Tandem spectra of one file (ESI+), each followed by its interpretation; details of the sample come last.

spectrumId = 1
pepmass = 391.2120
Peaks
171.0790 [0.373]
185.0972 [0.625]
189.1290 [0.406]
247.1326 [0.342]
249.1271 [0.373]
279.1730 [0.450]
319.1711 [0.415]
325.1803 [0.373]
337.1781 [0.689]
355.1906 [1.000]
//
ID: Ion C22H31O6+, likely [M+H]+ of C22H30O6; structure open. Retention time: 174 s.

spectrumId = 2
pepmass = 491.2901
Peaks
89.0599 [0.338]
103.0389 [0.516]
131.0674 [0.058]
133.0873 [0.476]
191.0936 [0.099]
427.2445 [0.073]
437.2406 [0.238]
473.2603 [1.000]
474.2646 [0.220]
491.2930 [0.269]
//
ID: By mass alone: 103.0389 C4H7O3+, 89.0599 C4H9O2+. Commonly read as 89.0599 (polyethylene glycol unit), though other structures fit. No formula scored well. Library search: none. Retention time: 175 s.

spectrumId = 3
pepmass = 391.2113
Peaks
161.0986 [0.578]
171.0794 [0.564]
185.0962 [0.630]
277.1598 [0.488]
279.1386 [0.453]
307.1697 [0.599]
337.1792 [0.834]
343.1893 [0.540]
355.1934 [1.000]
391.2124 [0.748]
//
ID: Ion C22H31O6+, likely [M+H]+ of C22H30O6; structure open. Retention time: 176 s.

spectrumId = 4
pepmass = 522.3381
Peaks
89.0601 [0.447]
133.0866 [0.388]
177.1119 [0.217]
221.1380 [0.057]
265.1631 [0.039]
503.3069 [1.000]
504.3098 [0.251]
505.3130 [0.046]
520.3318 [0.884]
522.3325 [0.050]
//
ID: By mass alone: 133.0866 C6H13O3+, 89.0601 C4H9O2+. Commonly read as 133.0866 (polyethylene glycol unit), 89.0601 (polyethylene glycol unit), though other structures fit. No formula scored well. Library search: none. Retention time: 179 s.

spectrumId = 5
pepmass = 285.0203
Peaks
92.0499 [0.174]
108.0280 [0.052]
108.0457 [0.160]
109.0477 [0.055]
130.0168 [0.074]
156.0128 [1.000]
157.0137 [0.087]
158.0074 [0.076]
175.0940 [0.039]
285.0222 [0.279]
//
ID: Ion formula C10H10ClN4O2S+; adduct and structure open. Retention time: 179 s.

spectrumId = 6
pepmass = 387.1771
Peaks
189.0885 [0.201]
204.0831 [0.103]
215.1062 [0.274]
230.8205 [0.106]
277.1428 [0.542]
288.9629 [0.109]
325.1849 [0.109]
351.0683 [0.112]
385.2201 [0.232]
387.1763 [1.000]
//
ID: Tentative composition C20H28NaO6+. Retention time: 181 s.

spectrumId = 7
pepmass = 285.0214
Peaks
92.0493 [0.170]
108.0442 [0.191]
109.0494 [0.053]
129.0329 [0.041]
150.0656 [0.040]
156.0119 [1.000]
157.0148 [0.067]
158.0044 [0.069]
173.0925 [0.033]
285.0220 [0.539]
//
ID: [M+H]+ of C10H9ClN4O2S, probably Sulfachloropyridazine, Nc1ccc(S(=O)(=O)Nc2ccc(Cl)nn2)cc1. Class: Benzene and substituted derivatives. (p = 0.88). Retention time: 182 s.
Annotated peaks: 285.0220 C10H10ClN4O2S+ (precursor); 156.0119 C6H6NO2S+ (*S(=O)(=O)c1ccc(N)cc1); 150.0656 C7H8N3O+; 108.0442 C6H6NO+; 92.0493 C6H6N+ (*c1ccc(N)cc1)
Candidates for C10H9ClN4O2S [M+H]+, with the chance of each: 0.88 Sulfachloropyridazine, Nc1ccc(S(=O)(=O)Nc2ccc(Cl)nn2)cc1; 0.04 Sulfaclozine, Nc1ccc(S(=O)(=O)Nc2cncc(Cl)n2)cc1; 0.08 none of these

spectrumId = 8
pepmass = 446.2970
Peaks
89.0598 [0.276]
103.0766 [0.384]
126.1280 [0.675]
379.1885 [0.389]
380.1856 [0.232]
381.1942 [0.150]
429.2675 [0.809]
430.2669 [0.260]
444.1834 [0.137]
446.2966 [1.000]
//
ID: Tentative composition C19H44NO10+. Retention time: 183 s.

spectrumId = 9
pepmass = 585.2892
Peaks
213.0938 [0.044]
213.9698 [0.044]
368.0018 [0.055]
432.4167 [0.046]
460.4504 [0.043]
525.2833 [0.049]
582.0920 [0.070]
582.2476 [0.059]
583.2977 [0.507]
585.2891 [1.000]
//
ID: Tentative composition C24H50KO13+. A better scan would help confirm this. Retention time: 184 s.

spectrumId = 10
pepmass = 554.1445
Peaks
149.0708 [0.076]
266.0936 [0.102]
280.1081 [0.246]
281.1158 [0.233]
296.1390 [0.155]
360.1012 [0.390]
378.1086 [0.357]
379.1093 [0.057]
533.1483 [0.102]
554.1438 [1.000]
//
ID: Ion C23H28N3O11S+, likely [M+H]+ of C23H27N3O11S; structure open. Class: Benzimidazoles. A better scan would help confirm this. (p = 0.72). Retention time: 187 s.
Annotated peaks: 554.1438 C23H28N3O11S+ (precursor); 360.1012 C17H18N3O4S+; 296.1390 C17H18N3O2+; 281.1158 C10H21N2O5S+; 280.1081 C16H14N3O2+; 266.0936 C15H12N3O2+; 149.0708 C8H9N2O+

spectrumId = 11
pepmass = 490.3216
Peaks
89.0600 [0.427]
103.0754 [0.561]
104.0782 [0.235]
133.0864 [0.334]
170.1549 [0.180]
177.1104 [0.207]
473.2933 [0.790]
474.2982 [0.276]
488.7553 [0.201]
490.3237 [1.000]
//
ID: Tentative composition C21H48NO11+. Retention time: 188 s.

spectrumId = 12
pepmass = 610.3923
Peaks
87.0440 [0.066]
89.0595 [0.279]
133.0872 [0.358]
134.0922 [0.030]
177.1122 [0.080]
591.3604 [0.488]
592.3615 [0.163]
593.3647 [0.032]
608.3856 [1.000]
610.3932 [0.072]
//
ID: By mass alone: 89.0595 C4H9O2+, 87.0440 C4H7O2+. Commonly read as 89.0595 (polyethylene glycol unit), though other structures fit. No formula scored well. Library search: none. Retention time: 189 s.

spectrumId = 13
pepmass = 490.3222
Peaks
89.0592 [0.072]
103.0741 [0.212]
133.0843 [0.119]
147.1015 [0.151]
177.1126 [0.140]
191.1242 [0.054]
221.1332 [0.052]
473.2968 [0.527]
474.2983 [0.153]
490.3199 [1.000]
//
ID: Tentative composition C21H48NO11+. A better scan would help confirm this. (p = 0.73). Retention time: 190 s.
Annotated peaks: 490.3199 C21H48NO11+ (precursor); 473.2968 C21H45O11+; 221.1332 C17H17+; 177.1126 C8H17O4+; 147.1015 C7H15O3+; 89.0592 C4H9O2+
Candidates for C21H44O11 [M+NH4]+, with the chance of each: 0.24 COCCOCCOCCOCCOCCOCCOCCOCCOCCOCCO; 0.04 OCCCOCCOCCOCCOCCOCCOCCOCCOCCOCCO (in silico); 0.72 none of these

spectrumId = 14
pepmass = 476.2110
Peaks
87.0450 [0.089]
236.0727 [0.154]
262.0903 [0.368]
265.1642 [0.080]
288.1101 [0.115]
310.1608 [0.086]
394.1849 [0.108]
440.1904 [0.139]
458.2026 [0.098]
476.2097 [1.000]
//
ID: Mass differences fit H2O to 458.2026, 2 H2O to 440.1904. By mass alone: 87.0450 C4H7O2+. No formula scored well. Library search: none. Retention time: 191 s.

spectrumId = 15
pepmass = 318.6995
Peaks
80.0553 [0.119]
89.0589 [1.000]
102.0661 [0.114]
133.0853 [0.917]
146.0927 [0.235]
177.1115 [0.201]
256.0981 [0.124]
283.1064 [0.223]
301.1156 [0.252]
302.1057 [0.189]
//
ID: By mass alone: 102.0661 C3H8N3O+, 89.0589 C4H9O2+. Commonly read as 89.0589 (polyethylene glycol unit), though other structures fit. No formula scored well. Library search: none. Retention time: 192 s.

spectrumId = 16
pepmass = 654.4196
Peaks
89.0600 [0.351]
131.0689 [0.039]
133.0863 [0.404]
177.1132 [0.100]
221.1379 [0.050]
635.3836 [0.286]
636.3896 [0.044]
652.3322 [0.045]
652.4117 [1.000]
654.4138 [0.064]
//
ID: Tentative composition C28H62NO15+. The selected precursor is its M+2 isotope peak. (p = 0.59). Retention time: 192 s.

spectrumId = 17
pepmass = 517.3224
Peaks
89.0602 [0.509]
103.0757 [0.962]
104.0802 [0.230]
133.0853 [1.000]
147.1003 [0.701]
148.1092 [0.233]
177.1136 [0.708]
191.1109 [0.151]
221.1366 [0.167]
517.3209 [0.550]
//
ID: By mass alone: 103.0757 C5H11O2+, 89.0602 C4H9O2+. Commonly read as 89.0602 (polyethylene glycol unit), though other structures fit. No formula scored well. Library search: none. Retention time: 194 s.

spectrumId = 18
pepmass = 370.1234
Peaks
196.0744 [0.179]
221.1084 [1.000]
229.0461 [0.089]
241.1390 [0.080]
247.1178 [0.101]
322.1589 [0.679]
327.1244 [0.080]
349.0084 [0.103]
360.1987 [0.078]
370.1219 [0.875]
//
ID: Tentative composition C19H20N3O3S+. Retention time: 194 s.

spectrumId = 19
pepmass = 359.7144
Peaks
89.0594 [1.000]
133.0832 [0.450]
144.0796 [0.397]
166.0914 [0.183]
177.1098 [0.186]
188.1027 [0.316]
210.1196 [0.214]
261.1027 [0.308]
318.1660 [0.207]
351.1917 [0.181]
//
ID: By mass alone: 89.0594 C4H9O2+. Commonly read as 89.0594 (polyethylene glycol unit), though other structures fit. No formula scored well. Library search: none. Retention time: 195 s.

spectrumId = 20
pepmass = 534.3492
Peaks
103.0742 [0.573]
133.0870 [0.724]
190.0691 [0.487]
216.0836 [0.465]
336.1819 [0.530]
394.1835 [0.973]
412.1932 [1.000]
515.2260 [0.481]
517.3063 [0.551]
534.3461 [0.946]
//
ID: Tentative composition C23H52NO12+. A better scan would help confirm this. Retention time: 196 s.

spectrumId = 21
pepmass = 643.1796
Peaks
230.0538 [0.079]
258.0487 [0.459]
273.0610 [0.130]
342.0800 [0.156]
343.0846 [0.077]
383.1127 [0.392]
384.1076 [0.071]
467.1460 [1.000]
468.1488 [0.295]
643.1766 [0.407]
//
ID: [M+Na]+ of C26H29FN6O11; a weak lead is Cc1nnc(C(=O)NC(C)(C)c2nc(C(=O)NCc3ccc(F)cc3)c(OC3OC(C(=O)O)C(O)C(O)C3O)c(=O)n2C)o1 or something close to it. A better scan would help confirm this. (p = 0.54). Retention time: 197 s.
Annotated peaks: 643.1766 C26H29FN6NaO11+ (precursor); 467.1460 C20H21FN6NaO5+
Candidates for C26H29FN6O11 [M+Na]+, with the chance of each: 0.54 Cc1nnc(C(=O)NC(C)(C)c2nc(C(=O)NCc3ccc(F)cc3)c(OC3OC(C(=O)O)C(O)C(O)C3O)c(=O)n2C)o1; 0.46 none of these

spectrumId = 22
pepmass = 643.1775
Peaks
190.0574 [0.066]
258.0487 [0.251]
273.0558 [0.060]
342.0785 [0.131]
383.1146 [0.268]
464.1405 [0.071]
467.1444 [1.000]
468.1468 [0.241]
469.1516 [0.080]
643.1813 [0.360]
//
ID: [M+Na]+ of C26H29FN6O11; a weak lead is Cc1nnc(C(=O)NC(C)(C)c2nc(C(=O)NCc3ccc(F)cc3)c(OC3OC(C(=O)O)C(O)C(O)C3O)c(=O)n2C)o1 or something close to it. (p = 0.52). Retention time: 198 s.
Candidates for C26H29FN6O11 [M+Na]+, with the chance of each: 0.52 Cc1nnc(C(=O)NC(C)(C)c2nc(C(=O)NCc3ccc(F)cc3)c(OC3OC(C(=O)O)C(O)C(O)C3O)c(=O)n2C)o1; 0.48 none of these

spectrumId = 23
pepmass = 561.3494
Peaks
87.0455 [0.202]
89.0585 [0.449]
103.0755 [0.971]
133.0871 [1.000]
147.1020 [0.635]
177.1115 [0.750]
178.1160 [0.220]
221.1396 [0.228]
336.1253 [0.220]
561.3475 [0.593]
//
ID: Ion C25H53O13+, likely [M+H]+ of C25H52O13; structure open. (p = 0.83). Retention time: 198 s.
Annotated peaks: 561.3475 C25H53O13+ (precursor); 221.1396 C10H21O5+; 177.1115 C8H17O4+; 147.1020 C7H15O3+; 133.0871 C6H13O3+; 103.0755 C5H11O2+
Candidates for C25H52O13 [M+H]+, with the chance of each: 0.30 COCCOCCOCCOCCOCCOCCOCCOCCOCCOCCOCCOCCO; 0.04 OCCOCCOCCOCCOCCOCCCOCCOCCOCCOCCOCCOCCO (in silico); 0.04 CC(O)COCCOCCOCCOCCOCCOCCOCCOCCOCCOCCOCCO; 0.62 none of these

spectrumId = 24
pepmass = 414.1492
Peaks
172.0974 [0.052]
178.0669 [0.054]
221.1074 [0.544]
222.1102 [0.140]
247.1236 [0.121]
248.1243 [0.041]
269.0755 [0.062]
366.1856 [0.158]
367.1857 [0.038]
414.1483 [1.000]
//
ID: Ion C21H24N3O4S+, likely [M+H]+ of C21H23N3O4S; structure open. (p = 0.90). Retention time: 200 s.
Annotated peaks: 414.1483 C21H24N3O4S+ (precursor); 269.0755 C15H13N2OS+; 247.1236 C17H15N2+; 221.1074 C15H13N2+; 172.0974 C8H14NO3+
Candidates for C21H23N3O4S [M+H]+, with the chance of each: 0.20 O=C(O)COCCN1CCN(C2=Nc3ccccc3S(=O)c3ccccc32)CC1 (in silico); 0.80 none of these

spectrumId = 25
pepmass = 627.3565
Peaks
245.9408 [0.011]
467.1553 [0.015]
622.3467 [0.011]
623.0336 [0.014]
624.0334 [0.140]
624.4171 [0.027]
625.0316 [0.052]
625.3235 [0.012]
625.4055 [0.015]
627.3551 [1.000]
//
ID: Tentative composition C27H56NaO14+. This ion alone may not settle the call. Retention time: 201 s.

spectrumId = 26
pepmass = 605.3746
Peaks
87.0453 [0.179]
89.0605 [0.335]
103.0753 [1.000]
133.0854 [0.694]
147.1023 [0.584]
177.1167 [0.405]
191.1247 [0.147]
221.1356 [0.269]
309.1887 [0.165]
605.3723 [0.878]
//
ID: [M+H]+ of C27H56O14; best candidate, uncertain: COCCOCCOCCOCCOCCOCCOCCOCCOCCOCCOCCOCCOCCO. A better scan would help confirm this. (p = 0.66). Retention time: 202 s.
Annotated peaks: 605.3723 C27H57O14+ (precursor); 147.1023 C7H15O3+; 133.0854 C6H13O3+; 103.0753 C5H11O2+; 89.0605 C4H9O2+
Candidates for C27H56O14 [M+H]+, with the chance of each: 0.66 COCCOCCOCCOCCOCCOCCOCCOCCOCCOCCOCCOCCOCCO; 0.34 none of these

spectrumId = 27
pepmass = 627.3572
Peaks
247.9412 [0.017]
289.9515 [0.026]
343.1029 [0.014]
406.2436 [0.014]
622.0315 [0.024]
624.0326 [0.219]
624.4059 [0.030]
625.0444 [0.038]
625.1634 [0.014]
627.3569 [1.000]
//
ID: Tentative composition C27H56NaO14+. This ion alone may not settle the call. Retention time: 203 s.

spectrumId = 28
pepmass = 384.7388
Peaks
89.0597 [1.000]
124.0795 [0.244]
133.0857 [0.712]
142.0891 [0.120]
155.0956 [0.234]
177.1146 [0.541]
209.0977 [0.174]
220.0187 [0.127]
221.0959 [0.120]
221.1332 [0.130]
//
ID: By mass alone: 89.0597 C4H9O2+. Commonly read as 89.0597 (polyethylene glycol unit), though other structures fit. No formula scored well. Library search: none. Retention time: 203 s.

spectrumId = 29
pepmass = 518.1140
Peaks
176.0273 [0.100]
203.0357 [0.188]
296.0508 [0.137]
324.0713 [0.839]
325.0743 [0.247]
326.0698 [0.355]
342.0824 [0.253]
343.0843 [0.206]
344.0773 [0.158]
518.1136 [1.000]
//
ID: [M+H]+ of C24H21ClFN3O7; a weak lead is 1-hydroxymidazolam beta-glucuronide, O=C(O)C1OC(OCc2ncc3n2-c2ccc(Cl)cc2C(c2ccccc2F)=NC3)C(O)C(O)C1O or something close to it. (p = 0.62). Retention time: 204 s.
Annotated peaks: 518.1136 C24H22ClFN3O7+ (precursor); 344.0773 C17H14NO7+; 324.0713 C18H12ClFN3+; 296.0508 C11H10N3O7+; 203.0357 C8H8FO5+
Candidates for C24H21ClFN3O7 [M+H]+, with the chance of each: 0.62 1-hydroxymidazolam beta-glucuronide, O=C(O)C1OC(OCc2ncc3n2-c2ccc(Cl)cc2C(c2ccccc2F)=NC3)C(O)C(O)C1O; 0.05 4-hydroxymidazolam beta-glucuronide, Cc1ncc2n1-c1ccc(Cl)cc1C(c1ccccc1F)=NC2OC1OC(C(=O)O)C(O)C(O)C1O; 0.33 none of these

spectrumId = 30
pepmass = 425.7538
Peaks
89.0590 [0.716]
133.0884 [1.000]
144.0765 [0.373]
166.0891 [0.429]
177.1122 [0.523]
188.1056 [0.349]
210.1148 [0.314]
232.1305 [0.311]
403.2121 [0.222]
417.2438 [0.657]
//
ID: By mass alone: 144.0765 C5H10N3O2+, 89.0590 C4H9O2+. Commonly read as 89.0590 (polyethylene glycol unit), though other structures fit. No formula scored well. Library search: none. Retention time: 205 s.

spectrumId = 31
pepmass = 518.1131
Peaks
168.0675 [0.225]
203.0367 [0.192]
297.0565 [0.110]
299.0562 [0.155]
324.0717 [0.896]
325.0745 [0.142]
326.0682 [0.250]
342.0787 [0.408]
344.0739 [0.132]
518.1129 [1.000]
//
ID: [M+H]+ of C24H21ClFN3O7; a weak lead is 1-hydroxymidazolam beta-glucuronide, O=C(O)C1OC(OCc2ncc3n2-c2ccc(Cl)cc2C(c2ccccc2F)=NC3)C(O)C(O)C1O or something close to it. (p = 0.63). Retention time: 206 s.
Annotated peaks: 518.1129 C24H22ClFN3O7+ (precursor); 344.0739 C21H11FNO3+; 297.0565 C17H10FO4+; 203.0367 C11H8ClN2+; 168.0675 C5H11FNO4+
Candidates for C24H21ClFN3O7 [M+H]+, with the chance of each: 0.63 1-hydroxymidazolam beta-glucuronide, O=C(O)C1OC(OCc2ncc3n2-c2ccc(Cl)cc2C(c2ccccc2F)=NC3)C(O)C(O)C1O; 0.05 4-hydroxymidazolam beta-glucuronide, Cc1ncc2n1-c1ccc(Cl)cc1C(c1ccccc1F)=NC2OC1OC(C(=O)O)C(O)C(O)C1O; 0.32 none of these

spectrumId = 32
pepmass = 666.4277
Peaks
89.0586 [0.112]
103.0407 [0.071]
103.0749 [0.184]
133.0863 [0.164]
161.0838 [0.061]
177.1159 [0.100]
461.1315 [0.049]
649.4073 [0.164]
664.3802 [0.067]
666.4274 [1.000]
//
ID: Tentative composition C29H64NO15+. Retention time: 207 s.

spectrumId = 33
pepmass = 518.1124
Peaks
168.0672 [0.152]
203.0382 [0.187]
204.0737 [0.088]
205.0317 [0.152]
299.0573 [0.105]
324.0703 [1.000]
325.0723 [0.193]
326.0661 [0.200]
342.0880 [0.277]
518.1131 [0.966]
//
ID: Ion C24H22ClFN3O7+, likely [M+H]+ of C24H21ClFN3O7; structure open. Class: Benzodiazepines. (p = 0.74). Retention time: 207 s.
Annotated peaks: 518.1131 C24H22ClFN3O7+ (precursor); 324.0703 C18H12ClFN3+; 168.0672 C5H11FNO4+
Candidates for C24H21ClFN3O7 [M+H]+, with the chance of each: 0.28 1-hydroxymidazolam beta-glucuronide, O=C(O)C1OC(OCc2ncc3n2-c2ccc(Cl)cc2C(c2ccccc2F)=NC3)C(O)C(O)C1O; 0.22 O=C(O)C1OC(OCc2cnc3n2-c2ccc(Cl)cc2C(c2ccccc2F)=NC3)C(O)C(O)C1O; 0.15 4-hydroxymidazolam beta-glucuronide, Cc1ncc2n1-c1ccc(Cl)cc1C(c1ccccc1F)=NC2OC1OC(C(=O)O)C(O)C(O)C1O; 0.35 none of these

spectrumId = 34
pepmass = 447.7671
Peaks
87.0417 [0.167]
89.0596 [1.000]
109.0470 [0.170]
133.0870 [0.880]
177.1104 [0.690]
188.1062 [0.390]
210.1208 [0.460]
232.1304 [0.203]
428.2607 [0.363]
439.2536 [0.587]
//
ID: By mass alone: 133.0870 C6H13O3+, 89.0596 C4H9O2+. Commonly read as 133.0870 (polyethylene glycol unit), 89.0596 (polyethylene glycol unit), though other structures fit. No formula scored well. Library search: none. Retention time: 208 s.

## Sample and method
Species: Homo sapiens
MS platform: maXis impact HD
Preparation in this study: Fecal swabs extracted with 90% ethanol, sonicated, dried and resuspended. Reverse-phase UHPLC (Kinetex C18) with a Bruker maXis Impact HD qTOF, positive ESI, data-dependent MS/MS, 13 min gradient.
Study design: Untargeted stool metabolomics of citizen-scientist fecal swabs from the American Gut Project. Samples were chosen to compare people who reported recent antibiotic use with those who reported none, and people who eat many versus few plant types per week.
Extract: 90% ethanol-water
Material: stool (fecal swab)
Method: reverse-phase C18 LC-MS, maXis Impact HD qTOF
Data set: American Gut Phase 1 - Metabolomics
Tags: human, stool, fecal, metabolome
